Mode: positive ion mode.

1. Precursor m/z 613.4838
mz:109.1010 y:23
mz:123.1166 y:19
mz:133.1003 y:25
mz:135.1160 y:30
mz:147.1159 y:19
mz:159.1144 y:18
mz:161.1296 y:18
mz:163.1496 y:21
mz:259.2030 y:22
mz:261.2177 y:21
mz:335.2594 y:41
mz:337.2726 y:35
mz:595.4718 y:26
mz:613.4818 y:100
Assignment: Ion formula C39H65O5+; adduct and structure open. A better scan would help confirm this. RT 14.2 min.

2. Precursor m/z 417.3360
mz:121.1023 y:9 annotation:C9H13+
mz:133.1010 y:8 annotation:C10H13+
mz:135.1155 y:19
mz:137.0594 y:100 annotation:C8H9O2+
mz:138.0627 y:7
mz:147.1169 y:12 annotation:C11H15+
mz:161.1307 y:12
mz:175.1451 y:8
mz:177.0918 y:9 annotation:C11H13O2+
mz:201.1627 y:8
mz:207.1031 y:9
mz:215.1808 y:6 annotation:C16H23+
mz:339.2669 y:6 annotation:C24H35O+ (C3H10O2 lost)
mz:357.2755 y:18
Assignment: Tentative composition C27H45O3+. A better scan would help confirm this. RT 9.2 min.

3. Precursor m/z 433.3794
mz:96.0462 y:15
mz:136.0763 y:16 annotation:C8H10NO+
mz:165.0963 y:15
mz:273.2138 y:14
mz:300.2659 y:16
mz:328.2628 y:16
mz:337.2728 y:15
mz:356.3309 y:16 annotation:C25H42N+ (C2H7NO2 lost)
mz:368.3355 y:20
mz:370.3420 y:17
mz:384.3252 y:100 annotation:C26H42NO+ (CH7NO lost)
mz:385.3195 y:21 annotation:C25H41N2O+ (C2H8O lost)
mz:401.3513 y:96 annotation:C26H45N2O+ (CH4O lost)
mz:402.3552 y:34
Assignment: Tentative composition C27H49N2O2+. A better scan would help confirm this. RT 7.6 min.

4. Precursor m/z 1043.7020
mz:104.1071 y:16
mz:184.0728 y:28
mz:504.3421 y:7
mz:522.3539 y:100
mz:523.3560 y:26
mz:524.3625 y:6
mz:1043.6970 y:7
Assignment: Ion formula C52H105N2O14P2+; adduct and structure open. Much of the strong signal is not assigned to this ion. RT 7.7 min.

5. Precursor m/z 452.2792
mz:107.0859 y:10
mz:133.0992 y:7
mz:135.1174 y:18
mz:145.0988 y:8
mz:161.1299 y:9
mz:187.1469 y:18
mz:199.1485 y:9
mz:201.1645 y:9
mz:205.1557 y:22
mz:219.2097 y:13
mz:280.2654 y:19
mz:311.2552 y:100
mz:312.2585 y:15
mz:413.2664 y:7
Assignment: Tentative composition C21H43NO7P+. RT 6.3 min.

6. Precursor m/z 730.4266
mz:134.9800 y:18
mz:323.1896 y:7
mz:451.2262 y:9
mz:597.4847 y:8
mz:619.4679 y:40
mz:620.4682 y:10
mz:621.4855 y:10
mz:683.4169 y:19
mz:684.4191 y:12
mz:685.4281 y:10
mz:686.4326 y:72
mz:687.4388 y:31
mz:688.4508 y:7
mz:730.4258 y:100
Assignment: Precursor loses CO2 to 686.4326, CH2O2 to 684.4191. RT 16.3 min.

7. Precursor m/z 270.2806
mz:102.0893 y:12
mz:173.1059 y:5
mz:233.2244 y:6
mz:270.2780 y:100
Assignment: Tentative composition C17H36NO+. RT 11.1 min.

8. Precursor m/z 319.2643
mz:91.0558 y:13
mz:93.0693 y:5 annotation:C7H9+
mz:95.0503 y:36
mz:95.0859 y:11 annotation:C7H11+
mz:105.0720 y:11
mz:107.0865 y:7 annotation:C8H11+
mz:113.0602 y:100 annotation:C6H9O2+
mz:117.0699 y:7 annotation:C9H9+
mz:119.0826 y:10
mz:131.0863 y:13 annotation:C10H11+
mz:133.1012 y:6 annotation:C10H13+
mz:143.0840 y:6
mz:147.1159 y:7
mz:171.1157 y:5
Assignment: A weak lead: FA 21:4, C21H34O2, [M+H]+. A better scan would help confirm this. RT 10.6 min.

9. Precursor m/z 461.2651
mz:164.0810 y:11
mz:165.0903 y:100 annotation:C10H13O2+
mz:166.0936 y:9
mz:203.1085 y:6
mz:205.1215 y:10 annotation:C13H17O2+
mz:313.2735 y:4 annotation:C19H37O3+
mz:426.3458 y:8
mz:444.3543 y:8
mz:461.2613 y:10 annotation:C21H43NaO7P+ (precursor)
Assignment: Tentative composition C21H43NaO7P+. A better scan would help confirm this. RT 9.5 min.
Structure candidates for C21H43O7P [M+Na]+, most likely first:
0.36 CCCCCCCCCCCCCCCC(=O)OCC(O)COP(=O)(O)OCC
0.64 other

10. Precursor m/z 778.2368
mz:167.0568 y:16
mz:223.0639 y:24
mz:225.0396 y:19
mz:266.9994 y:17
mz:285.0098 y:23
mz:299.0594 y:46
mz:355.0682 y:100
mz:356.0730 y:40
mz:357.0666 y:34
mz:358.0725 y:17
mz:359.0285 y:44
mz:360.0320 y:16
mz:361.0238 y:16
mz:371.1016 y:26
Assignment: Likely siloxane background ion. RT 15.7 min.

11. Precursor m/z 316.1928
mz:112.0757 y:13 annotation:C6H10NO+
mz:135.0450 y:100 annotation:C8H7O2+
mz:159.0817 y:10
mz:168.1401 y:7
mz:187.0783 y:8
mz:231.0959 y:5
mz:316.1912 y:5 annotation:C19H26NO3+ (precursor)
Assignment: C19H26NO3+; most likely C19H25NO3 as [M+H]+. No structure assigned. A better scan would help confirm this. RT 7.1 min.

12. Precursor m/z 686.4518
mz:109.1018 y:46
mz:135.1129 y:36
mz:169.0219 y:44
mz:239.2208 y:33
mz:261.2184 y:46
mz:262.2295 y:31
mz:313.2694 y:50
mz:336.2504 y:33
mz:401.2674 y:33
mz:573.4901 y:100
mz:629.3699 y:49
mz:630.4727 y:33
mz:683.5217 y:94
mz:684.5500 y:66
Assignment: By mass alone: 135.1129 C5H15N2O2+, 109.1018 C8H13+. RT 16.2 min.

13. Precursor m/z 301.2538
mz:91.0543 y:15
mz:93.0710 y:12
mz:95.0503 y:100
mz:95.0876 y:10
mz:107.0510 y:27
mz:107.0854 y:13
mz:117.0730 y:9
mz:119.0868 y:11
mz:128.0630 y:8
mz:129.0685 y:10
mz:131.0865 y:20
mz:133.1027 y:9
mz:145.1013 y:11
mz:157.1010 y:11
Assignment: Ion formula C21H33O+; adduct and structure open. This ion alone may not settle the call. RT 10.5 min.

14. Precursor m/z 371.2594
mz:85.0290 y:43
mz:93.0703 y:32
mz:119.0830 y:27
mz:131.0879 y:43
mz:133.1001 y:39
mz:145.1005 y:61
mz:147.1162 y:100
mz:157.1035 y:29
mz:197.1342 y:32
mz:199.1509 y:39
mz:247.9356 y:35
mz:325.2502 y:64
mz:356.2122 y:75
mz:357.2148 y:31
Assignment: Ion formula C24H35O3+; adduct and structure open. Much of the strong signal is not assigned to this ion. RT 6.3 min.

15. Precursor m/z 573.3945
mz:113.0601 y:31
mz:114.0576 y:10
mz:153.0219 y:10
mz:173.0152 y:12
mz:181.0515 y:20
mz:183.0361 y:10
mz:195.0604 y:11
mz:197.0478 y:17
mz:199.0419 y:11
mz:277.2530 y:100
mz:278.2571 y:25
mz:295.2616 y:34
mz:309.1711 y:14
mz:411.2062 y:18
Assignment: By mass alone: 113.0601 C6H9O2+. RT 11.3 min.

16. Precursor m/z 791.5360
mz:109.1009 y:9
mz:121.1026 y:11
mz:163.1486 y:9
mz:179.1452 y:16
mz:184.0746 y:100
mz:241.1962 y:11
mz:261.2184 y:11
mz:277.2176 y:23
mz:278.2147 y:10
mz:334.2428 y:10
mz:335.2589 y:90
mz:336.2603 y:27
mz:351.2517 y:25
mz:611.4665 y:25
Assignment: By mass alone: 163.1486 C12H19+, 109.1009 C8H13+. RT 12.9 min.

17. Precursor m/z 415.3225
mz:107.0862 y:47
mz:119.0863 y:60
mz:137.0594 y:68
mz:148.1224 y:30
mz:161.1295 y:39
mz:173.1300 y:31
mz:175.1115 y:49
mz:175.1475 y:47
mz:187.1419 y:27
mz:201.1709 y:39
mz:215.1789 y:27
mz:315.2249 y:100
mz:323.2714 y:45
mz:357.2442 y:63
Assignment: Ion formula C27H43O3+; adduct and structure open. RT 8.4 min.

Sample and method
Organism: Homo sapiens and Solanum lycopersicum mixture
Instrument: maXis
Serum percent: 20
Material: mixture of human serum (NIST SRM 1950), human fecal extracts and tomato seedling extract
Extract: 70/30 methanol/water, SPE Oasis HLB
Project: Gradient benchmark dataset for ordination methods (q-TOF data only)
